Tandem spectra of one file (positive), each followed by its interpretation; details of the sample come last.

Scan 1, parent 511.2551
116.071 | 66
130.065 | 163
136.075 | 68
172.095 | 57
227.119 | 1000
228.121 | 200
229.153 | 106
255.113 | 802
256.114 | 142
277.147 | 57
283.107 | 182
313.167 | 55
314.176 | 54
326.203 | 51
Ion C27H35N4O6+, likely [M+H]+ of C27H34N4O6; structure open. This scan alone may not settle the call. (p = 0.90). RT = 271 s.
Fragment ions: 116.071 C5H10NO2+; 130.065 C9H8N+; 136.075 C8H10NO+; 227.119 C14H15N2O+; 229.153 C11H21N2O3+; 255.113 C15H15N2O2+; 277.147 C17H17N4+; 314.176 C19H24NO3+ (C8H11N3O3 lost)

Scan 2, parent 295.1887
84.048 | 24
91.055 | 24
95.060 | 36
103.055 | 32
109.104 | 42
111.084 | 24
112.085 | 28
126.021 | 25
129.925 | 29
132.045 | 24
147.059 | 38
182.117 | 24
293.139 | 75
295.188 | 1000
Best ion formula, uncertain: C15H28NaO4+. This ion alone may not settle the call. RT = 276 s

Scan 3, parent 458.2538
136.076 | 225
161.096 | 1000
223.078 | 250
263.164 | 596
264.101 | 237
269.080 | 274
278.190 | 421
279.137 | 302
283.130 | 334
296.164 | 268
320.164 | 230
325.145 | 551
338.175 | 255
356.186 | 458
Ion C26H36NO6+, likely [M+H]+ of C26H35NO6; structure open. (p = 0.90). RT = 282 s.
Fragment ions: 136.076 C8H10NO+; 161.096 C11H13O+; 223.078 C15H11O2+; 263.164 C16H23O3+ (C10H13NO3 lost); 269.080 C16H13O4+ (C10H23NO2 lost); 278.190 C20H24N+ (C6H12O6 lost); 279.137 C19H19O2+ (C7H17NO4 lost); 296.164 C19H22NO2+ (C7H14O4 lost); 325.145 C20H21O4+ (C6H15NO2 lost); 338.175 C21H24NO3+ (C5H12O3 lost); 356.186 C21H26NO4+ (C5H10O2 lost)

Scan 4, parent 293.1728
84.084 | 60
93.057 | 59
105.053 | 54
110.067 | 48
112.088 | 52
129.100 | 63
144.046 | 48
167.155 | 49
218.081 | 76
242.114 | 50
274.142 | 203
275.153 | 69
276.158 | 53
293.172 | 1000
Fragments with one fitting formula: 167.155 C10H19N2+. RT = 287 s

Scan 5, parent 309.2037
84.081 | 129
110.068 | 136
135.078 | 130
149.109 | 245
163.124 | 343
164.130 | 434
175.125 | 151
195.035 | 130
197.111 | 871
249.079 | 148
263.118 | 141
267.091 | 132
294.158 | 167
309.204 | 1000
Fragments with one fitting formula: 84.081 C5H10N+. RT = 295 s

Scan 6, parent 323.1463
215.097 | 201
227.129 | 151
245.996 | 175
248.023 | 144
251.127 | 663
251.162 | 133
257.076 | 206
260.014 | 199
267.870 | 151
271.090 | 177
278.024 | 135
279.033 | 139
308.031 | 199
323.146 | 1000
Not annotated. RT = 343 s

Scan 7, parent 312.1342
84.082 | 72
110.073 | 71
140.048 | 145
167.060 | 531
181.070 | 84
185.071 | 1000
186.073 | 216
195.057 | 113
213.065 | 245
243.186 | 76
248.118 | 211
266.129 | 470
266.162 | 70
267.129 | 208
Tentatively CC(C)C(NC(=O)c1cc2c(cn1)[nH]c1ccccc12)C(=O)O (C17H17N3O3, [M+H]+). (p = 0.52). RT = 344 s.
Fragment ions: 84.082 C5H10N+; 167.060 C11H7N2+ (C6H11NO3 lost); 185.071 C11H9N2O+ (C6H9NO2 lost); 195.057 C12H7N2O+ (C5H11NO2 lost); 213.065 C12H9N2O2+ (C5H9NO lost); 248.118 C16H14N3+ (CH2O2 + H2O lost); 266.129 C16H16N3O+ (CH2O2 lost)
Possible structures for C17H17N3O3 [M+H]+ (probability): CC(C)C(NC(=O)c1cc2c(cn1)[nH]c1ccccc12)C(=O)O, p=52%; CC(C)C(NC(=O)c1nccc2c1[nH]c1ccccc12)C(=O)O (in silico), p=5%; something else, p=43%

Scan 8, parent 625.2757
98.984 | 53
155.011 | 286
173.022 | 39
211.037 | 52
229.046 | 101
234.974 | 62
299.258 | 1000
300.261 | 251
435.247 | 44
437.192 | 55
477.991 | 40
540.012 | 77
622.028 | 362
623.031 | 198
Ion C24H51O14P2+, likely [M+H]+ of C24H50O14P2; structure open. Class: Glycerophospholipids. (p = 0.78). RT = 360 s.
Fragment ions: 98.984 H4O4P+; 155.011 C3H8O5P+; 229.046 C6H14O7P+; 299.258 C18H35O3+

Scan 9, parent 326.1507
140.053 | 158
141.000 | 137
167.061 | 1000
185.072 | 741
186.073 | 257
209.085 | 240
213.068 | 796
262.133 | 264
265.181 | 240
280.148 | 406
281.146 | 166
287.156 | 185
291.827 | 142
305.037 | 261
Ion C18H20N3O3+, likely [M+H]+ of C18H19N3O3; structure open. (p = 0.81). RT = 367 s.
Fragment ions: 167.061 C11H7N2+ (C7H13NO3 lost); 185.072 C11H9N2O+ (C7H11NO2 lost); 262.133 C17H16N3+ (CH2O2 + H2O lost)

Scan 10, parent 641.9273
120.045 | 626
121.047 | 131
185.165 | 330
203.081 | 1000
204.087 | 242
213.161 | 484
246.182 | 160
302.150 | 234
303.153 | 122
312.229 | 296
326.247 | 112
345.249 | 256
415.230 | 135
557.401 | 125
Unknown. RT = 369 s

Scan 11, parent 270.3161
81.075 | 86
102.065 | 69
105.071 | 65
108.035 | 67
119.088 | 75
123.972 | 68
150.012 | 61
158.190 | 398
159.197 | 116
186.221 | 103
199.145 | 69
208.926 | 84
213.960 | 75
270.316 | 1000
Best ion formula, uncertain: C18H40N+. RT = 370 s

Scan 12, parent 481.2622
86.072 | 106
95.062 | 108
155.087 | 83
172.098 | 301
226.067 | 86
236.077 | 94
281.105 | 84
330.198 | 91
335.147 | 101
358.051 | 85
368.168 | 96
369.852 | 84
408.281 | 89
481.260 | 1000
Best ion formula, uncertain: C22H42O9P+. This ion alone may not settle the call. RT = 383 s

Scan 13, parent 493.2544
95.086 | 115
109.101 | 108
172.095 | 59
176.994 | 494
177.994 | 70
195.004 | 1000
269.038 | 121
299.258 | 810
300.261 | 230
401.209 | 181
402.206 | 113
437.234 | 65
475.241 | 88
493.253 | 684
Likely the lipid LPG 15:0 (C21H43O9P, [M+Na]+). (p = 0.90). RT = 386 s.
Fragment ions: 95.086 C7H11+; 109.101 C8H13+; 299.258 C18H35O3+ (C3H8NaO6P lost); 437.234 C20H38O8P+ (CH5NaO lost); 475.241 C21H41NaO8P+ (H2O lost); 493.253 precursor

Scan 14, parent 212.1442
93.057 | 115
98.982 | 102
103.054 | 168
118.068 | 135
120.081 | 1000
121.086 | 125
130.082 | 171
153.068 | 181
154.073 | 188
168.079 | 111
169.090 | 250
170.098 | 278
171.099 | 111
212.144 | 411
Ion C15H18N+, likely [M+H]+ of C15H17N; structure open. (p = 0.76). RT = 434 s.
Fragment ions: 103.054 C8H7+ (C7H11N lost); 120.081 C8H10N+ (C7H8 lost); 153.068 C12H9+ (C3H9N lost); 168.079 C12H10N+ (C3H8 lost); 170.098 C12H12N+ (C3H6 lost); 212.144 precursor

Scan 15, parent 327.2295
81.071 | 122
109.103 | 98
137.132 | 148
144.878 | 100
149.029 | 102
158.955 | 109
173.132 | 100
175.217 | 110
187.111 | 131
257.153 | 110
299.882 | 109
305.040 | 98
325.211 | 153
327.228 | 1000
Best ion formula, uncertain: C20H32NaO2+. This ion alone may not settle the call. RT = 437 s

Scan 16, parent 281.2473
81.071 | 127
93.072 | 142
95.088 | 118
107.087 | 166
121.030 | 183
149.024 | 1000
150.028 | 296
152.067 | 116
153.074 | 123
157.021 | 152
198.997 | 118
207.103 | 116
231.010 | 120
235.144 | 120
Best ion formula, uncertain: C18H33O2+. This scan alone may not settle the call. Some main peaks are unassigned, so the spectrum may be mixed. RT = 451 s

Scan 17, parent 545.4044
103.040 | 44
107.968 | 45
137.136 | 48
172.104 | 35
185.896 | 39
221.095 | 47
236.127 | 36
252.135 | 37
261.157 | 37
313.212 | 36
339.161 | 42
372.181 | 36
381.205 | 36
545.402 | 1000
Best ion formula, uncertain: C28H58NaO8+. This ion alone may not settle the call. RT = 489 s

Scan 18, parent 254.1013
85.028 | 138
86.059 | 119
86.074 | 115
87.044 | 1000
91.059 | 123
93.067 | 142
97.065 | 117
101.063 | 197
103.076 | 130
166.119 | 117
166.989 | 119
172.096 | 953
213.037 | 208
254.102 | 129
Fragments with one fitting formula: 87.044 C4H7O2+, 86.059 C4H8NO+. RT = 521 s

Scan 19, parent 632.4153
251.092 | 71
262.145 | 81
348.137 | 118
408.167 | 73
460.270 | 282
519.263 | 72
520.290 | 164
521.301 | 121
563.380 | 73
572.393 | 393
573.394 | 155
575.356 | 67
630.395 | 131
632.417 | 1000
Best ion formula, uncertain: C34H59NNaO8+. This scan alone may not settle the call. (p = 0.73). RT = 523 s.
Fragment ions: 262.145 C15H20NO3+; 408.167 C18H27NNaO8+; 460.270 C24H39NNaO6+ (C10H20O2 lost); 520.290 C26H43NNaO8+ (C8H16 lost); 572.393 C32H55NNaO6+ (C2H4O2 lost); 575.356 C31H52NaO8+ (C3H7N lost); 632.417 precursor

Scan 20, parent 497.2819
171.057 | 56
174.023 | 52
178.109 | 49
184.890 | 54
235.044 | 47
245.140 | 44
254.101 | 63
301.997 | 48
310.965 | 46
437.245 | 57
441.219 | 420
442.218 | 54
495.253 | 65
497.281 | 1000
Best ion formula, uncertain: C28H43NaO4P+. This ion alone may not settle the call. RT = 524 s

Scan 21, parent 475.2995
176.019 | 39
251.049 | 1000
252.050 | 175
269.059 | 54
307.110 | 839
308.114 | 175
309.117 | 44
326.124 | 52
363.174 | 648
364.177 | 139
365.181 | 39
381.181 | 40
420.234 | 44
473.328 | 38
Ion C28H44O4P+, likely [M+H]+ of C28H43O4P; structure open. RT = 524 s

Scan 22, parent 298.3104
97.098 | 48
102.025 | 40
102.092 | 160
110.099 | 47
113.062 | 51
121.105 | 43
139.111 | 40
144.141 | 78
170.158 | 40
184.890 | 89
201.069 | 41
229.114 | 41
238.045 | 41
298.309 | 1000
Best ion formula, uncertain: C19H40NO+. RT = 545 s

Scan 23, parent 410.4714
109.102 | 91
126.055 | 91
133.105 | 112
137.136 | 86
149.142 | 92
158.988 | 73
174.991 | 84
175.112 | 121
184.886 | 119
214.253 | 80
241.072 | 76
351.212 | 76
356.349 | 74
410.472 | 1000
Best ion formula, uncertain: C28H60N+. This scan alone may not settle the call. RT = 552 s

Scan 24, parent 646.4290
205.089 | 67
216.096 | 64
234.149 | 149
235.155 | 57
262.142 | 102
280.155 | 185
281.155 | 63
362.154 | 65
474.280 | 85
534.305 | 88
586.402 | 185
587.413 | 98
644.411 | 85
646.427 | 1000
Ion C35H61NNaO8+, likely [M+Na]+ of C35H61NO8; structure open. This scan alone may not settle the call. (p = 0.70). RT = 560 s.
Fragment ions: 281.155 C19H21O2+; 362.154 C17H25NNaO6+; 474.280 C25H41NNaO6+ (C10H20O2 lost); 534.305 C27H45NNaO8+ (C8H16 lost); 586.402 C33H57NNaO6+ (C2H4O2 lost); 646.427 precursor

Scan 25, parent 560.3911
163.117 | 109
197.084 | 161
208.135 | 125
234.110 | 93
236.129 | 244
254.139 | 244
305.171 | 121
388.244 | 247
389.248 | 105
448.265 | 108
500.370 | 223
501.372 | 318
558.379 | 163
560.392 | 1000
Ion C31H55NNaO6+, likely [M+Na]+ of C31H55NO6; structure open. (p = 0.78). RT = 564 s.
Fragment ions: 208.135 C12H18NO2+; 305.171 C16H26NaO4+; 388.244 C21H35NNaO4+ (C10H20O2 lost); 448.265 C23H39NNaO6+ (C8H16 lost); 500.370 C29H51NNaO4+ (C2H4O2 lost); 560.392 precursor

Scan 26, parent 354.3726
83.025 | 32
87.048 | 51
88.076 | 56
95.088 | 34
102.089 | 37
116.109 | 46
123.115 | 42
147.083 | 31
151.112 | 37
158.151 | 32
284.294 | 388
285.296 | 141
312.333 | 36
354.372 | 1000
Ion C23H48NO+, likely [M+H]+ of C23H47NO; structure open. Class: Fatty Acyls. (p = 0.77). RT = 593 s.
Fragment ions: 88.076 C4H10NO+; 95.088 C7H11+; 123.115 C9H15+; 284.294 C18H38NO+ (C5H10 lost); 354.372 precursor
Possible structures for C23H47NO [M+H]+ (probability): amylamine-C18:0, CCCCCCCCCCCCCCCCCC(=O)NCCCCC, p=9%; N-(3-methylbutyl)octadecanamide, CCCCCCCCCCCCCCCCCC(=O)NCCC(C)C, p=7%; something else, p=84%

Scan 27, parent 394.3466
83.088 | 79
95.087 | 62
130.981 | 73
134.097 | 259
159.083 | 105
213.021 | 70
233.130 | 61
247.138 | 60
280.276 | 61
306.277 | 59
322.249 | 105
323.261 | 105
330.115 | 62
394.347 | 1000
Tentatively DODPA, CC(C)(C)CC(C)(C)c1ccc(Nc2ccc(C(C)(C)CC(C)(C)C)cc2)cc1 (C28H43N, [M+H]+). RT = 617 s

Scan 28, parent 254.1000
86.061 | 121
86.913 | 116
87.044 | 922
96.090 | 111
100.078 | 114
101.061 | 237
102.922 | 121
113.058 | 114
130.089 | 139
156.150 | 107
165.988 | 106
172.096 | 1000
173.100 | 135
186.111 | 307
Best ion formula, uncertain: C10H17NNaO5+. (p = 0.57). RT = 647 s.
Fragment ions: 86.061 C4H8NO+ (C6H9NaO4 lost); 87.044 C4H7O2+ (C6H10NNaO3 lost); 101.061 C5H9O2+ (C5H8NNaO3 lost); 113.058 C4H10NaO2+ (C6H7NO3 lost)
Possible structures for C10H17NO5 [M+Na]+ (probability): 2-[acetyl(2-acetyloxyethyl)amino]ethyl acetate, CC(=O)OCCN(CCOC(C)=O)C(C)=O, p=38%; something else, p=62%

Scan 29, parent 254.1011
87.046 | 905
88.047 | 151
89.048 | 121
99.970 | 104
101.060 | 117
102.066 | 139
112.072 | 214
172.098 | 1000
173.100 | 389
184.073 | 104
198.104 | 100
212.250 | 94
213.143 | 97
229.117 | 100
Best ion formula, uncertain: C10H17NNaO5+. Class: Carboxylic acids and derivatives. This scan alone may not settle the call. (p = 0.77). RT = 681 s.
Fragment ions: 87.046 C4H7O2+ (C6H10NNaO3 lost); 101.060 C5H9O2+ (C5H8NNaO3 lost); 112.072 C4H11NNaO+ (C6H6O4 lost); 172.098 C8H14NO3+ (C2H3NaO2 lost)

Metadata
Source given for the study: environmental samples
Acquired on: maXis
Preparation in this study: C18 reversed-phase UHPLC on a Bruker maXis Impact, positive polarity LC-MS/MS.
Setting: cave
Material: bacterial isolate
Project: Cave Bacteria Metabolic Profiling
Repository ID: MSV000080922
